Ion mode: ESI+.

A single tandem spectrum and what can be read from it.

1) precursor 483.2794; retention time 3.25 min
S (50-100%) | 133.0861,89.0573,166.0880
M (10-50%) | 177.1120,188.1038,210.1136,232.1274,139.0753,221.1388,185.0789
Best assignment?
Best ion formula, uncertain: C22H43O11+. This ion alone may not settle the call. Some main peaks are unassigned, so the spectrum may be mixed.
